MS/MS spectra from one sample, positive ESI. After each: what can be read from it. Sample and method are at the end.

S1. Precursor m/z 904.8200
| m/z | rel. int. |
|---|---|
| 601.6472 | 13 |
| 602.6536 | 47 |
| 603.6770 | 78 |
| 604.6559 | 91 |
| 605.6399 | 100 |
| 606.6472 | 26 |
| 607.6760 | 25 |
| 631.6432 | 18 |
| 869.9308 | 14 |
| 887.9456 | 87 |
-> Ion formula probably C57H108NO6+. The selected precursor is its M+2 isotope peak. Observed at 4307 s.

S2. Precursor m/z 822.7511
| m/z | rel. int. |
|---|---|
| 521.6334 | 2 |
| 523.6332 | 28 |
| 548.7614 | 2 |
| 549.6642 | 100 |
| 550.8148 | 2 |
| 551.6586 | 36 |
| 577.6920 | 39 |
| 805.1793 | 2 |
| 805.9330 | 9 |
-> The ion is C51H100NO6+. This scan alone may not settle the call. Observed at 4308 s.

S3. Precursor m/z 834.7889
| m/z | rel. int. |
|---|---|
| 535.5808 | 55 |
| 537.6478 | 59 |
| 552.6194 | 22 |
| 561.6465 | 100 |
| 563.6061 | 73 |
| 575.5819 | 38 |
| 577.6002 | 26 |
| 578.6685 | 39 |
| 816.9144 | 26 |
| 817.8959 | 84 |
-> Ion formula probably C53H104NO5+. Observed at 4311 s.

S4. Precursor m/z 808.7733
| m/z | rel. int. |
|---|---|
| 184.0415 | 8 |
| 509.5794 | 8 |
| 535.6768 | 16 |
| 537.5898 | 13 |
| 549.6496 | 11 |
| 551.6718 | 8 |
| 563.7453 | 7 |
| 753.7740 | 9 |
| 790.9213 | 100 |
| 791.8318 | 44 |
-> Ion formula probably C51H102NO5+. Observed at 4311 s.

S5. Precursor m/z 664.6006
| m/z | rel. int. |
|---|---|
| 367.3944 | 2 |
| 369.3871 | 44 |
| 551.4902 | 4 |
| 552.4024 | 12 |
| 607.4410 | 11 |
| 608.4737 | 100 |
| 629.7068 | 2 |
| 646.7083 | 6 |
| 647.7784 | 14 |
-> Reads as inorganic or metal-containing ion. This scan alone may not settle the call. Observed at 4313 s.

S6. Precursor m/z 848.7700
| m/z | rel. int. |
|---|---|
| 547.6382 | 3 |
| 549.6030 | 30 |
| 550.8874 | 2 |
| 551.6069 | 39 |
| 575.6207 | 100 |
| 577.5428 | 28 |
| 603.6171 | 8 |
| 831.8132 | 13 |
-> Ion formula probably C53H102NO6+. Observed at 4318 s.

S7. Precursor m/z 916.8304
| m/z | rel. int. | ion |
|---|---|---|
| 593.6493 | 10 |  |
| 601.6660 | 74 | C43H85+ |
| 603.6742 | 46 |  |
| 615.6469 | 35 | C43H83O+ |
| 617.6506 | 100 |  |
| 619.6729 | 66 | C43H87O+ |
| 629.6459 | 11 |  |
| 643.6772 | 14 | C45H87O+ |
| 881.8883 | 12 |  |
| 899.9753 | 79 |  |
-> Ion formula probably C58H110NO6+. Observed at 4319 s.

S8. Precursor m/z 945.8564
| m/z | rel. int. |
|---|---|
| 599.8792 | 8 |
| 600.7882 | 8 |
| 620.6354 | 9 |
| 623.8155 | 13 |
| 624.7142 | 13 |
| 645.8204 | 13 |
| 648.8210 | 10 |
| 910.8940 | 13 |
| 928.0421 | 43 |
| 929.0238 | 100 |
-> Ion formula probably C59H113N2O6+. Another ion of the same compound would help confirm this. Much of the strong signal is not assigned to this ion. Observed at 4319 s.

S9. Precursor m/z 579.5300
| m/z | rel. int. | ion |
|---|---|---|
| 95.0857 | 18 | C7H11+ |
| 97.1014 | 9 | C7H13+ |
| 109.1014 | 13 | C8H13+ |
| 111.1171 | 5 | C8H15+ |
| 123.1170 | 9 | C9H15+ |
| 137.1326 | 5 | C10H17+ |
| 151.1483 | 2 | C11H19+ |
| 239.2371 | 10 | C16H31O+ |
| 267.2688 | 6 | C18H35O+ |
| 579.5338 | 100 | C37H71O4+ precursor |
-> Ion formula probably C37H71O4+. Observed at 4327 s.

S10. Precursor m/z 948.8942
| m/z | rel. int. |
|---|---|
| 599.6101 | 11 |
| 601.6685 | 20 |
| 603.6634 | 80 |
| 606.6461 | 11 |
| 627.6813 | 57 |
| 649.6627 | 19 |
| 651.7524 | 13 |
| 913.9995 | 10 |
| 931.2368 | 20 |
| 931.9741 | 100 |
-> Ion formula probably C60H118NO6+. Observed at 4328 s.

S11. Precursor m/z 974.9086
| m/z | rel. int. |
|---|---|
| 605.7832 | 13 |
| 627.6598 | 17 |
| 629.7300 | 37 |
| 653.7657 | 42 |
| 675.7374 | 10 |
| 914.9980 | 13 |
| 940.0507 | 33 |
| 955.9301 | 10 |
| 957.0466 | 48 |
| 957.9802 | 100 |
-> Ion formula probably C62H120NO6+. Observed at 4329 s.

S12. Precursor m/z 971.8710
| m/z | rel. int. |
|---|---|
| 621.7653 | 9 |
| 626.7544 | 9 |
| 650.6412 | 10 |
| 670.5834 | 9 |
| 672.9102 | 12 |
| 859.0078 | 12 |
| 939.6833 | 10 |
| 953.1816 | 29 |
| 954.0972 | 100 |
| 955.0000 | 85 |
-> Ion formula probably C61H115N2O6+. Another ion of the same compound would help confirm this. Much of the strong signal is not assigned to this ion. Observed at 4329 s.

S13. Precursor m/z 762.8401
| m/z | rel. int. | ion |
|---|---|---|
| 184.0733 | 9 |  |
| 268.3001 | 6 | C18H38N+ |
| 296.3314 | 12 | C20H42N+ |
| 506.5661 | 58 | C35H72N+ |
| 507.5687 | 7 |  |
| 510.5604 | 5 | C34H72NO+ |
| 534.5969 | 30 | C37H76N+ |
| 744.8316 | 20 | C52H106N+ |
| 745.8362 | 5 |  |
| 762.8425 | 100 | C52H108NO+ precursor |
-> [M]+ of C52H108NO; a weak lead is hexadecyl-hydroxy-dioctadecylazanium, CCCCCCCCCCCCCCCCCC[N+](O)(CCCCCCCCCCCCCCCC)CCCCCCCCCCCCCCCCCC or something close to it. Observed at 4333 s.
Chance of each structure for C52H108NO [M]+: hexadecyl-hydroxy-dioctadecylazanium, CCCCCCCCCCCCCCCCCC[N+](O)(CCCCCCCCCCCCCCCC)CCCCCCCCCCCCCCCCCC (0.67); something else (0.33)

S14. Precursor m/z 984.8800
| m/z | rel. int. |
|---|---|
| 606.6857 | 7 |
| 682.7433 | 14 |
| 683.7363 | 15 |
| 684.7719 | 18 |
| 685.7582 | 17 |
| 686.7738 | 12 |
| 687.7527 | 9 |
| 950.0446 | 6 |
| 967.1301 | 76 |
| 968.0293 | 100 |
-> Ion formula probably C63H116NO6+. The selected precursor is its M+2 isotope peak. Observed at 4343 s.

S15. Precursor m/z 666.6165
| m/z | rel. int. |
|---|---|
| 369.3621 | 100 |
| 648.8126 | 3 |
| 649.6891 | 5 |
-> Tentative formulas, best first: C45H80NO2+ (score 0.76, explains 71%). Top candidate: [M+NH4]+ of C45H76O2. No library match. Observed at 4344 s.

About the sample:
Organism or sample type: Mus musculus; MERS coronavirus
Instrument: LTQ Orbitrap Velos
Material: lung
Dose: 5x10^4 pfu
Treatment: icMERS-CoV MA1 infection, 5x10^4 pfu
Time: day 2
Method: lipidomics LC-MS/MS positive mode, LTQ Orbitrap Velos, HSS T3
Strain: C57BL/6J-hDPP4
Data set: Mouse lung lipidome response to an icMERS coronavirus MM001
